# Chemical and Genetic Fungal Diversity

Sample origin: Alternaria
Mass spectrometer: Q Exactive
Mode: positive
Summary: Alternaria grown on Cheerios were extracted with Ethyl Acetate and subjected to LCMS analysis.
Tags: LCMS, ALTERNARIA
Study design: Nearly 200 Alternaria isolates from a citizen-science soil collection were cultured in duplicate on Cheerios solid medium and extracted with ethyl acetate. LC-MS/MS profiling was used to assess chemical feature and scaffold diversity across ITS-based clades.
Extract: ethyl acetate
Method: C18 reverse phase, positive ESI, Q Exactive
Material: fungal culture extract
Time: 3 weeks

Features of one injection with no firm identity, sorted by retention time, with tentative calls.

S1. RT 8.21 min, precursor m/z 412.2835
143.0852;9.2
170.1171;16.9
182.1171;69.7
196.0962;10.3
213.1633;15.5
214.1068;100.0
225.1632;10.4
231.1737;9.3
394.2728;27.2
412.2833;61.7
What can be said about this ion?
Composition C26H38NO3+; not identified further.
Assigned peaks: 143.0852: C11H11+ | 170.1171: C9H16NO2+ | 182.1171: C10H16NO2+ | 196.0962: C10H14NO3+ | 213.1633: C16H21+ | 225.1632: C17H21+ | 231.1737: C16H23O+ | 394.2728: C26H36NO2+ | 412.2833: precursor

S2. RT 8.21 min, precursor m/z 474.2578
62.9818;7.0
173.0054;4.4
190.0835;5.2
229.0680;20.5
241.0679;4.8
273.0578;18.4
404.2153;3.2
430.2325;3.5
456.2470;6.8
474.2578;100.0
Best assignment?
Tentative composition C21H42NNaO7P+. The call may need more than this one scan.

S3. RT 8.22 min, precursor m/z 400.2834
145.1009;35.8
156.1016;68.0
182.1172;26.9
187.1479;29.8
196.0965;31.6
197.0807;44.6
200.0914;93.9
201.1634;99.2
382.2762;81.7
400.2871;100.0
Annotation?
Small ions: 156.1016 C8H14NO2+, 145.1009 C11H13+.

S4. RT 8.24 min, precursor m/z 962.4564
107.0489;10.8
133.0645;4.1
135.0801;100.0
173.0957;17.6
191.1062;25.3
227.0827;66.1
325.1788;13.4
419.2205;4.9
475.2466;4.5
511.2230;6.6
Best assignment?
Small ions: 135.0801 C9H11O+, 107.0489 C7H7O+.

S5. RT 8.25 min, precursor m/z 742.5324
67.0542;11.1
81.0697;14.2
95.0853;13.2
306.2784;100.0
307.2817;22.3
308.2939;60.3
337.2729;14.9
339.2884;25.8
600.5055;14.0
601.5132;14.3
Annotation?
[M+H]+ of C41H76NO8P; a weak lead is LNAPE 18:1/N-18:2, CCCCCC=CCC=CCCCCCCCC(=O)NCCOP(=O)(O)OCC(O)COC(=O)CCCCCCCC=CCCCCCCCC or something close to it.
Assigned peaks: 67.0542: C5H7+ | 81.0697: C6H9+ | 95.0853: C7H11+ | 306.2784: C20H36NO+ | 308.2939: C20H38NO+ | 337.2729: C21H37O3+ | 339.2884: C21H39O3+
Possible structures for C41H76NO8P [M+H]+ (probability): 55% LNAPE 18:1/N-18:2, CCCCCC=CCC=CCCCCCCCC(=O)NCCOP(=O)(O)OCC(O)COC(=O)CCCCCCCC=CCCCCCCCC | 45% something else

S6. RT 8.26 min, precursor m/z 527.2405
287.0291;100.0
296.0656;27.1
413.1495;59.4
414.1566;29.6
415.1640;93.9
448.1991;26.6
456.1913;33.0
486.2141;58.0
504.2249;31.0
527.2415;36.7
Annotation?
Tentative formulas, best first: C25H39N2O8S+, score 0.25.

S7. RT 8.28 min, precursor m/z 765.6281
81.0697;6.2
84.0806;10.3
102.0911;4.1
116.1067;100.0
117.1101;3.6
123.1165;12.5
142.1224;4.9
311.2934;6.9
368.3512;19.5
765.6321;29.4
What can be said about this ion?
Small ions: 123.1165 C9H15+, 116.1067 C6H14NO+, 84.0806 C5H10N+, 81.0697 C6H9+.

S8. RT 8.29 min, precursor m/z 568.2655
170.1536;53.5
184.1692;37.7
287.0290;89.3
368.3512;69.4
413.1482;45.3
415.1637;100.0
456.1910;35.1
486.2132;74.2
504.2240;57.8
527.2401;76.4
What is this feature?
Small ions: 170.1536 C10H20NO+.

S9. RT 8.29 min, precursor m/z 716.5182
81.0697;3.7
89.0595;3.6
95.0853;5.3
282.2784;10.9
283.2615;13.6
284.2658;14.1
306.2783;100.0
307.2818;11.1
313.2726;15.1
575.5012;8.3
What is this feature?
Probably PE 34:2, C39H74NO8P, as [M+H]+.
Assigned peaks: 95.0853: C7H11+ | 282.2784: C18H36NO+ | 306.2783: C20H36NO+ | 313.2726: C19H37O3+ | 575.5012: C37H67O4+

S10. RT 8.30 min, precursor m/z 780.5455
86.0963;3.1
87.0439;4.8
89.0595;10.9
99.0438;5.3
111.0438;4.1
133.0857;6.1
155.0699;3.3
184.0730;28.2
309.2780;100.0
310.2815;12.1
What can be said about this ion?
Likely formula C40H74O13 ([M+NH4]+, ion C40H78NO13+). A better scan would help confirm this.
Assigned peaks: 87.0439: C4H7O2+ | 89.0595: C4H9O2+ | 99.0438: C5H7O2+ | 111.0438: C6H7O2+ | 133.0857: C6H13O3+ | 184.0730: C9H12O4+• | 309.2780: C20H37O2+

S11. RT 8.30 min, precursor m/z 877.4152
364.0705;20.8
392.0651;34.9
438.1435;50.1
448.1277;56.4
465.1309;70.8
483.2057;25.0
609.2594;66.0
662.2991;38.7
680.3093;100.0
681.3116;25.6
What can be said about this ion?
Unknown.

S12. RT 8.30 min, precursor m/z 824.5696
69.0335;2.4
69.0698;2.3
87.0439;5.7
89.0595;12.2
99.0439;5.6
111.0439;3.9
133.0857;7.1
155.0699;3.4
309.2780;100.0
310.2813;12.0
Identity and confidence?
Tentative composition C42H82NO14+.
Assigned peaks: 87.0439: C4H7O2+ | 89.0595: C4H9O2+ | 99.0439: C5H7O2+ | 133.0857: C6H13O3+ | 309.2780: C20H37O2+

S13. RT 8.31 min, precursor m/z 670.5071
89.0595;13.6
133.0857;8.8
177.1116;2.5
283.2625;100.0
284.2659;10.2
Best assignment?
[M+NH4]+ of C34H68O11; probably CCCCCCCCCCCCCCCC(=O)OCCOCCOCCOCCOCCOCCOCCOCCOCCO or a near isomer.
Assigned peaks: 89.0595: C4H9O2+ | 133.0857: C6H13O3+ | 283.2625: C18H35O2+
Possible structures for C34H68O11 [M+NH4]+ (probability): 71% CCCCCCCCCCCCCCCC(=O)OCCOCCOCCOCCOCCOCCOCCOCCOCCO | 29% something else

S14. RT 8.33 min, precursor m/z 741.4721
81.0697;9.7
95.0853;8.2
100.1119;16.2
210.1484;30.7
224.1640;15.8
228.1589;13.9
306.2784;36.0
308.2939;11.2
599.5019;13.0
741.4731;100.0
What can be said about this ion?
Tentative composition C38H70NaO12+. Another ion of the same compound would help confirm this. Much of the strong signal is not assigned to this ion.

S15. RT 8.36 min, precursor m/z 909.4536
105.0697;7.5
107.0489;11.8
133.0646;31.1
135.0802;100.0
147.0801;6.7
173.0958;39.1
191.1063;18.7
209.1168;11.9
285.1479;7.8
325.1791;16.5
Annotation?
[M+H]+ of C57H64O10; best candidate, uncertain: CC(C)(c1ccc(OCC(O)COc2ccc(C(C)(C)c3ccc(OCC4CO4)cc3)cc2)cc1)c1ccc(OCC(O)COc2ccc(C(C)(C)c3ccc(OCC4CO4)cc3)cc2)cc1.
Assigned peaks: 105.0697: C8H9+ | 107.0489: C7H7O+ | 133.0646: C9H9O+ | 135.0802: C9H11O+ | 147.0801: C10H11O+ | 173.0958: C12H13O+ | 191.1063: C12H15O2+ | 209.1168: C12H17O3+ | 285.1479: C18H21O3+ | 325.1791: C21H25O3+
Possible structures for C57H64O10 [M+H]+ (probability): 56% CC(C)(c1ccc(OCC(O)COc2ccc(C(C)(C)c3ccc(OCC4CO4)cc3)cc2)cc1)c1ccc(OCC(O)COc2ccc(C(C)(C)c3ccc(OCC4CO4)cc3)cc2)cc1 | 44% something else

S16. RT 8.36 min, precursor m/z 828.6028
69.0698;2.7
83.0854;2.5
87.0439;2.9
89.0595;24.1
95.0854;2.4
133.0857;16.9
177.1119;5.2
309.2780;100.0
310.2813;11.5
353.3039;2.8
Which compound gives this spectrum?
[M+NH4]+ of C42H82O14; a weak lead is CCCCCCCCC=CCCCCCCCC(=O)OCCOCCOCCOCCOCCOCCOCCOCCOCCOCCOCCOCCO or something close to it.
Assigned peaks: 89.0595: C4H9O2+ | 133.0857: C6H13O3+ | 177.1119: C8H17O4+ | 309.2780: C20H37O2+
Possible structures for C42H82O14 [M+NH4]+ (probability): 69% CCCCCCCCC=CCCCCCCCC(=O)OCCOCCOCCOCCOCCOCCOCCOCCOCCOCCOCCOCCO | 31% something else

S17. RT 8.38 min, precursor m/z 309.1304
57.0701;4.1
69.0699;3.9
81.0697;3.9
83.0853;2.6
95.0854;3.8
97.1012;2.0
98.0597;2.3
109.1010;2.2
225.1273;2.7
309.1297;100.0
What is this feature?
Likely formula C14H22O6 ([M+Na]+, ion C14H22NaO6+).
Assigned peaks: 57.0701: C4H9+ | 69.0699: C5H9+ | 81.0697: C6H9+ | 83.0853: C6H11+ | 95.0854: C7H11+ | 97.1012: C7H13+ | 109.1010: C8H13+ | 309.1297: precursor

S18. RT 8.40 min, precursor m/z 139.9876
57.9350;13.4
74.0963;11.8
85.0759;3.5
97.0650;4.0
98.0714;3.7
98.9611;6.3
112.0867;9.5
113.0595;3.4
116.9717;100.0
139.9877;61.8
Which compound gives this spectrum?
No annotation.

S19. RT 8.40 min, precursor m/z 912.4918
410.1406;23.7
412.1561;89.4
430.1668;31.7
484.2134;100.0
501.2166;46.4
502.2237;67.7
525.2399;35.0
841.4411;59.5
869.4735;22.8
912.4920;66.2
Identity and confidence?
Unknown.

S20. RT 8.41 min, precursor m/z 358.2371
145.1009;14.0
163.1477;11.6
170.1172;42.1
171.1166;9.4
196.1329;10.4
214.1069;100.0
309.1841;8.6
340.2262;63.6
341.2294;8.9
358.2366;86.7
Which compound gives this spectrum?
Mass differences fit H2O to 340.2262. Small ions: 171.1166 C13H15+, 170.1172 C9H16NO2+, 163.1477 C12H19+, 145.1009 C11H13+.

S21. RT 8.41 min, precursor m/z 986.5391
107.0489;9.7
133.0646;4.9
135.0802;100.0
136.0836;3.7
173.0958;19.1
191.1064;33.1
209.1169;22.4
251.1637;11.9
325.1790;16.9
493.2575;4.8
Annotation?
Likely formula C60H72O11 ([M+NH4]+, ion C60H76NO11+).
Assigned peaks: 107.0489: C7H7O+ | 133.0646: C9H9O+ | 135.0802: C9H11O+ | 173.0958: C12H13O+ | 191.1064: C12H15O2+ | 209.1169: C12H17O3+ | 251.1637: C15H23O3+ | 325.1790: C21H25O3+ | 493.2575: C30H37O6+
Possible structures for C60H72O11 [M+NH4]+ (probability): 13% CC(C)OCC(O)COc1ccc(C(C)(C)c2ccc(OCC(O)COc3ccc(C(C)(C)c4ccc(OCC(O)COc5ccc(C(C)(C)c6ccc(OCC7CO7)cc6)cc5)cc4)cc3)cc2)cc1 (in silico) | 87% something else

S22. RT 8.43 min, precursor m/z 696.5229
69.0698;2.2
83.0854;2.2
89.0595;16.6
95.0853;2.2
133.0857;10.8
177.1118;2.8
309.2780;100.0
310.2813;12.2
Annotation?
[M+NH4]+ of C36H70O11; a weak lead is CCCCCCCCC=CCCCCCCCC(=O)OCCOCCOCCOCCOCCOCCOCCOCCOCCO or something close to it.
Assigned peaks: 89.0595: C4H9O2+ | 133.0857: C6H13O3+ | 309.2780: C20H37O2+
Possible structures for C36H70O11 [M+NH4]+ (probability): 65% CCCCCCCCC=CCCCCCCCC(=O)OCCOCCOCCOCCOCCOCCOCCOCCOCCO | 35% something else

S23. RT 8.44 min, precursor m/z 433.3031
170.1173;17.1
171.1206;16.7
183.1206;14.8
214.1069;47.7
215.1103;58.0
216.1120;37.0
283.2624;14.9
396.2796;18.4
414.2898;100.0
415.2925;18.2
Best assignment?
Small ions: 170.1173 C9H16NO2+.

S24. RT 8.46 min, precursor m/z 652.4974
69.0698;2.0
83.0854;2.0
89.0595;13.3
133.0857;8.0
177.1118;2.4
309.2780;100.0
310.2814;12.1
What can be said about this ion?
[M+NH4]+ of C34H66O10; a weak lead is CCCCCCCCC=CCCCCCCCC(=O)OCCOCCOCCOCCOCCOCCOCCOCCO or something close to it.
Assigned peaks: 309.2780: C20H37O2+
Possible structures for C34H66O10 [M+NH4]+ (probability): 59% CCCCCCCCC=CCCCCCCCC(=O)OCCOCCOCCOCCOCCOCCOCCOCCO | 41% something else

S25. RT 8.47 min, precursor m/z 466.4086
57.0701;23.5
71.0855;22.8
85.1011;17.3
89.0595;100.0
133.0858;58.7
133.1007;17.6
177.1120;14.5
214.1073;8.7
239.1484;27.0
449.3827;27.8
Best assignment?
[M+NH4]+ of C25H52O6; a weak lead is CCCCCCCCCCCCCCCOCCOCCOCCOCCOCCO or something close to it.
Assigned peaks: 57.0701: C4H9+ | 71.0855: C5H11+ | 85.1011: C6H13+ | 133.1007: C10H13+ | 239.1484: C10H23O6+ | 449.3827: C25H53O6+
Possible structures for C25H52O6 [M+NH4]+ (probability): 51% CCCCCCCCCCCCCCCOCCOCCOCCOCCOCCO | 49% something else

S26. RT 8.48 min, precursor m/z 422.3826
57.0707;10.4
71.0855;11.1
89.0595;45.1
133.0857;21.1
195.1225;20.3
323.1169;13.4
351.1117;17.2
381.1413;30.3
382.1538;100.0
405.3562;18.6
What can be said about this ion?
Composition C23H52NO5+; not identified further. Much of the strong signal is not assigned to this ion.

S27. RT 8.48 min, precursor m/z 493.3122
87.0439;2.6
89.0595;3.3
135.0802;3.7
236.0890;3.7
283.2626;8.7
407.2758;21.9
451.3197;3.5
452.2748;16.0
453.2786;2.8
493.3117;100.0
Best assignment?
Small ions: 135.0802 C9H11O+, 89.0595 C4H9O2+, 87.0439 C4H7O2+. Tentative formulas, best first: C26H46NaO7+, score 0.08.

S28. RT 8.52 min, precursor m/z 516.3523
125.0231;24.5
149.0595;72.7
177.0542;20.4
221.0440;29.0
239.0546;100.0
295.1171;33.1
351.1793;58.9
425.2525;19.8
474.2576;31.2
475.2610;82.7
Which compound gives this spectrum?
Likely formula C27H46O8 ([M+NH4]+, ion C27H50NO8+).
Assigned peaks: 125.0231: C6H5O3+ | 149.0595: C9H9O2+ | 177.0542: C10H9O3+ | 221.0440: C11H9O5+ | 239.0546: C11H11O6+

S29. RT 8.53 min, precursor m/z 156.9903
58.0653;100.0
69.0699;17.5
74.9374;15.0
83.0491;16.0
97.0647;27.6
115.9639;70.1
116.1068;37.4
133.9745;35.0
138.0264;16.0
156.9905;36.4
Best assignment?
No annotation.

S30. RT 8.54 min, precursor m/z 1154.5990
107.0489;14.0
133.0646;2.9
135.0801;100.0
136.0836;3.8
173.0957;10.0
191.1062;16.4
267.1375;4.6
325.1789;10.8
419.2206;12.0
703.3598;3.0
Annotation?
Small ions: 135.0801 C9H11O+, 107.0489 C7H7O+.
